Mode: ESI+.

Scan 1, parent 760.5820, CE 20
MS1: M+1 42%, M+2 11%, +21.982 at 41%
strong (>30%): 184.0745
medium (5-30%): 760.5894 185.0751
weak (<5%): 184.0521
C42H83NO8P+; most likely C42H82NO8P as [M+H]+. No structure assigned. Class: Glycerophospholipids. Elutes at 4.8 min.

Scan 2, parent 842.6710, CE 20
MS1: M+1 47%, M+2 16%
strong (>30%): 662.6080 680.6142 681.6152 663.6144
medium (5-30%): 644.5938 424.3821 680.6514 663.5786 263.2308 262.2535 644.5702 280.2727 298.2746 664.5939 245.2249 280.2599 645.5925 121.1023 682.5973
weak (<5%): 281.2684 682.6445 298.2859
A weak lead: HexCer 42:2;O4, C48H91NO10, [M+H]+. Elutes at 4.8 min.
Fragment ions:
m/z 682.6445 C46H84NO2+
m/z 682.5973 C41H80NO6+
m/z 681.6152 C46H81O3+
m/z 680.6514 C43H86NO4+
m/z 680.6142 C42H82NO5+
m/z 664.5939 C41H78NO5+
m/z 662.6080 C42H80NO4+
m/z 645.5925 C46H77O+
m/z 644.5938 C42H78NO3+
m/z 424.3821 C26H50NO3+
m/z 298.2746 C18H36NO2+
m/z 262.2535 C18H32N+
m/z 245.2249 C18H29+
m/z 121.1023 C9H13+

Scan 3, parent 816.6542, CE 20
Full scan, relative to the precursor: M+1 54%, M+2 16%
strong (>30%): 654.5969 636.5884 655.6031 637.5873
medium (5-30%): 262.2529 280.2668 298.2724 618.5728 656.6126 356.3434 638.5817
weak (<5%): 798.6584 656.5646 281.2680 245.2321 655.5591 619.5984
A weak lead: HexCer 40:1;O4, C46H89NO10, [M+H]+. Elutes at 4.8 min.
Fragment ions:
m/z 638.5817 C43H76NO2+
m/z 637.5873 C44H77O2+
m/z 636.5884 C40H78NO4+
m/z 298.2724 C18H36NO2+
m/z 262.2529 C18H32N+

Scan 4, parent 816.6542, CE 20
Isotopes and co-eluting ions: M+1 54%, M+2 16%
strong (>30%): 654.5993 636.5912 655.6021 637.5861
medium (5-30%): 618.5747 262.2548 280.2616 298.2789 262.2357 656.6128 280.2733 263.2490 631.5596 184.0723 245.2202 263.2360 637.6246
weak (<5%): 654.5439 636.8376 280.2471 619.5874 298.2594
A weak lead: HexCer 40:1;O4, C46H89NO10, [M+H]+. Elutes at 4.9 min.
Fragment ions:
m/z 656.6128 C40H82NO5+
m/z 655.6021 C44H79O3+
m/z 654.5993 C40H80NO5+
m/z 637.6246 C45H81O+
m/z 637.5861 C44H77O2+
m/z 636.5912 C40H78NO4+
m/z 280.2616 C18H34NO+
m/z 263.2360 C18H31O+
m/z 262.2548 C18H32N+
m/z 262.2357 C14H32NO3+

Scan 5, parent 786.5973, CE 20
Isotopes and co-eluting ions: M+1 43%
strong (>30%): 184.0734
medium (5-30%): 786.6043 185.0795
Ion formula C44H85NO8P+; adduct and structure open. A better scan would help confirm this. Elutes at 4.9 min.
Fragment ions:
m/z 786.6043 precursor
m/z 184.0734 C5H15NO4P+

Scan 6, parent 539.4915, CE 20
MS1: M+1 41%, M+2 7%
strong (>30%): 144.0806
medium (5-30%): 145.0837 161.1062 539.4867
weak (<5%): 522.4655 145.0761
[M+H]+ of C36H62N2O; a weak lead is N-Cerotoyltryptamine, CCCCCCCCCCCCCCCCCCCCCCCCCC(=O)NCCc1c[nH]c2ccccc12 or something close to it. Elutes at 4.9 min.
Fragment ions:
m/z 161.1062 C10H13N2+
m/z 144.0806 C10H10N+
Chance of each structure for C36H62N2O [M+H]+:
N-Cerotoyltryptamine, CCCCCCCCCCCCCCCCCCCCCCCCCC(=O)NCCc1c[nH]c2ccccc12: 61%
none of these: 39%

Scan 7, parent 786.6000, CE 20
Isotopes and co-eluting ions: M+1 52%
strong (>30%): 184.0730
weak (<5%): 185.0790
Tentative composition C44H85NO8P+. Elutes at 4.9 min.
Fragment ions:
m/z 184.0730 C5H15NO4P+

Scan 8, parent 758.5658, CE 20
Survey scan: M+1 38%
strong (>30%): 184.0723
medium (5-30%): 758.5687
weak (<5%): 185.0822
A weak lead: PC 34:2, C42H80NO8P, [M+H]+. Elutes at 4.9 min.
Fragment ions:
m/z 758.5687 precursor
m/z 185.0822 C9H13O4+
m/z 184.0723 C5H15NO4P+

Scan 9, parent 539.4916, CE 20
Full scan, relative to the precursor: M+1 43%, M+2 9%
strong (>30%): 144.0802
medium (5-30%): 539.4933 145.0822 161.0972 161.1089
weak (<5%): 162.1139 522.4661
[M+H]+ of C36H62N2O; a weak lead is N-Cerotoyltryptamine, CCCCCCCCCCCCCCCCCCCCCCCCCC(=O)NCCc1c[nH]c2ccccc12 or something close to it. Elutes at 4.9 min.
Fragment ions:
m/z 539.4933 precursor
m/z 161.1089 C10H13N2+
m/z 161.0972 C11H13O+
m/z 144.0802 C10H10N+
Chance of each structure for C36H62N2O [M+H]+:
N-Cerotoyltryptamine, CCCCCCCCCCCCCCCCCCCCCCCCCC(=O)NCCc1c[nH]c2ccccc12: 60%
none of these: 40%

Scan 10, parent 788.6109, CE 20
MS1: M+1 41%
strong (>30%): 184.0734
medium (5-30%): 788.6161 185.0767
C44H87NO8P+; most likely C44H86NO8P as [M+H]+. No structure assigned. A better scan would help confirm this. Elutes at 5.0 min.
Fragment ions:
m/z 788.6161 precursor
m/z 184.0734 C5H15NO4P+

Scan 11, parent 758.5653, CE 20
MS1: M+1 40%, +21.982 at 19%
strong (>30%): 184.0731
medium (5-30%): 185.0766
Likely the lipid PC 34:2 (C42H80NO8P, [M+H]+). Elutes at 5.0 min.
Fragment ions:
m/z 184.0731 C5H15NO4P+

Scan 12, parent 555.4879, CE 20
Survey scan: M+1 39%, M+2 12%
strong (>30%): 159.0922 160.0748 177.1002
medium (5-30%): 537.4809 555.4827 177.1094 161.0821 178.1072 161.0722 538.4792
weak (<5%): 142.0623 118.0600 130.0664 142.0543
Likely N-[2-(5-hydroxy-1H-indol-3-yl)ethyl]hexacosanamide, CCCCCCCCCCCCCCCCCCCCCCCCCC(=O)NCCc1c[nH]c2ccc(O)cc12 or a close isomer (C36H62N2O2, [M+H]+). Class: Indoles and derivatives. Elutes at 5.0 min.
Fragment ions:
m/z 555.4827 precursor
m/z 537.4809 C36H61N2O+ (loss of H2O)
m/z 161.0722 C9H9N2O+
m/z 160.0748 C10H10NO+
m/z 159.0922 C10H11N2+
Chance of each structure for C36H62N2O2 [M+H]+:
N-[2-(5-hydroxy-1H-indol-3-yl)ethyl]hexacosanamide, CCCCCCCCCCCCCCCCCCCCCCCCCC(=O)NCCc1c[nH]c2ccc(O)cc12: 76%
none of these: 24%

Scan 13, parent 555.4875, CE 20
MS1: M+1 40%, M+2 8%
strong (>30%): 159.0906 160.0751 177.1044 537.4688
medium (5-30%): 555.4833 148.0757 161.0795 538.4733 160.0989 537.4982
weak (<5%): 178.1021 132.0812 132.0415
Likely N-[2-(5-hydroxy-1H-indol-3-yl)ethyl]hexacosanamide, CCCCCCCCCCCCCCCCCCCCCCCCCC(=O)NCCc1c[nH]c2ccc(O)cc12 or a close isomer (C36H62N2O2, [M+H]+). Elutes at 5.0 min.
Fragment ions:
m/z 555.4833 precursor
m/z 160.0751 C10H10NO+
m/z 159.0906 C10H11N2+
m/z 148.0757 C9H10NO+
Chance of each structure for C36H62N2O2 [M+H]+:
N-[2-(5-hydroxy-1H-indol-3-yl)ethyl]hexacosanamide, CCCCCCCCCCCCCCCCCCCCCCCCCC(=O)NCCc1c[nH]c2ccc(O)cc12: 74%
none of these: 26%

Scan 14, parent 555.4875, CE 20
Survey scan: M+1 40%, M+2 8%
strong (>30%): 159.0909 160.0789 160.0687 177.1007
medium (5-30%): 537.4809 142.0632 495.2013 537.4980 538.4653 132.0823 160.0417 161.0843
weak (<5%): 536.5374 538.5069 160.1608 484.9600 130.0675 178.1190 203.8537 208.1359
C36H63N2O2+; most likely C36H62N2O2 as [M+H]+. No structure assigned. Elutes at 5.0 min.
Fragment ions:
m/z 538.4653 C36H60NO2+ (loss of NH3)
m/z 537.4809 C36H61N2O+ (loss of H2O)
m/z 177.1007 C10H13N2O+
m/z 159.0909 C10H11N2+
m/z 132.0823 C9H10N+
Chance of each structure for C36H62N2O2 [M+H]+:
N-[2-(5-hydroxy-1H-indol-3-yl)ethyl]hexacosanamide, CCCCCCCCCCCCCCCCCCCCCCCCCC(=O)NCCc1c[nH]c2ccc(O)cc12: 50%
none of these: 50%

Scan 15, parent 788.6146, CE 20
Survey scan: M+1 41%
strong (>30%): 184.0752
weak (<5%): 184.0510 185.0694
C44H87NO8P+; most likely C44H86NO8P as [M+H]+. No structure assigned. Class: Glycerophospholipids. A better scan would help confirm this. Elutes at 5.0 min.

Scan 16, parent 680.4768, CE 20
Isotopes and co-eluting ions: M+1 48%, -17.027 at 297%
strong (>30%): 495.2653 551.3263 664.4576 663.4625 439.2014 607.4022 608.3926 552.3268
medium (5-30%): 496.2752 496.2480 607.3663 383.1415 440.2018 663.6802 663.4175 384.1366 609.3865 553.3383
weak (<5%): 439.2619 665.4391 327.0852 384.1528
Tentative composition C42H67NO4P+. Class: Organic phosphoric acids and derivatives. Elutes at 5.1 min.
Fragment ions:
m/z 608.3926 C37H55NO4P+ (loss of C5H12)
m/z 553.3383 C34H50O4P+
m/z 551.3263 C34H48O4P+
m/z 495.2653 C30H40O4P+
m/z 440.2018 C25H31NO4P+
m/z 439.2014 C26H32O4P+
m/z 384.1366 C21H23NO4P+
m/z 383.1415 C22H24O4P+

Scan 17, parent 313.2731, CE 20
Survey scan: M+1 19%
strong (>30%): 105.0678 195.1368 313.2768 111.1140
Tentative composition C19H37O3+. Possibly formed in the source. Much of the strong signal is not assigned to this ion. Elutes at 5.1 min.

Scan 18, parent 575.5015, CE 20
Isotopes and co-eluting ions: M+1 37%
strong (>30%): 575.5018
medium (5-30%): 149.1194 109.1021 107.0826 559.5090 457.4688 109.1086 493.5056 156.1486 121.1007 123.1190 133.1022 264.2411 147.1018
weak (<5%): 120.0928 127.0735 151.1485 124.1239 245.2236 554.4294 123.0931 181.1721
Tentative composition C37H67O4+. A better scan would help confirm this. Elutes at 5.1 min.

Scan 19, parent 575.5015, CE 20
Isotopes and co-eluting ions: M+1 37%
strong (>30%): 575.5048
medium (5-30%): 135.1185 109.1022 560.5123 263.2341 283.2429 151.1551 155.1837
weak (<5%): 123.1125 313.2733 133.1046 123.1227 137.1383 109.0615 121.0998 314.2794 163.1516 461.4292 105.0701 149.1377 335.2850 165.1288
Tentative composition C37H67O4+. A better scan would help confirm this. Elutes at 5.1 min.
Fragment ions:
m/z 575.5048 precursor
m/z 313.2733 C19H37O3+
m/z 283.2429 C21H31+
m/z 263.2341 C18H31O+
m/z 165.1288 C11H17O+
m/z 135.1185 C10H15+
m/z 121.0998 C9H13+
m/z 109.1022 C8H13+
m/z 105.0701 C8H9+

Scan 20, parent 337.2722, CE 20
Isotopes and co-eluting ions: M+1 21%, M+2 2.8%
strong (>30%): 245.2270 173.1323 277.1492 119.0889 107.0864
Tentative composition C21H37O3+. Possibly formed in the source. Elutes at 5.1 min.
Fragment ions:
m/z 245.2270 C18H29+ (loss of C3H8O3)
m/z 173.1323 C13H17+
m/z 107.0864 C8H11+

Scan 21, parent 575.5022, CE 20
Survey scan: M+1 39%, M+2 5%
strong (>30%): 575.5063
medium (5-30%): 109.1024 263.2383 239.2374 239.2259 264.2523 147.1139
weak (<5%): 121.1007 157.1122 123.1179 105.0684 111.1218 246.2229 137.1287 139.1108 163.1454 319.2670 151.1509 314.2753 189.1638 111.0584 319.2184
Tentative composition C37H67O4+. Elutes at 5.1 min.

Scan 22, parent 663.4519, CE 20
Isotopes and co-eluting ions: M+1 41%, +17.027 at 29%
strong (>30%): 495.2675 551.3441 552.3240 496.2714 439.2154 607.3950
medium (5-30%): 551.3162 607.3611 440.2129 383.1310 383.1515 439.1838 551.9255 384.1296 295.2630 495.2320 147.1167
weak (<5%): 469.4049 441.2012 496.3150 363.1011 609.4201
Tentative composition C42H64O4P+. Elutes at 5.1 min.

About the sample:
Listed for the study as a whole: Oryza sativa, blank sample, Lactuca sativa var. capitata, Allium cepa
MS platform: Waters Xevo G2 Q-Tof
Sample metadata: growth med: soil (promix and vermiculite); cultivar: Yanagawarisou; tissue: leaf, stem; organism: Arctium lappa
Title: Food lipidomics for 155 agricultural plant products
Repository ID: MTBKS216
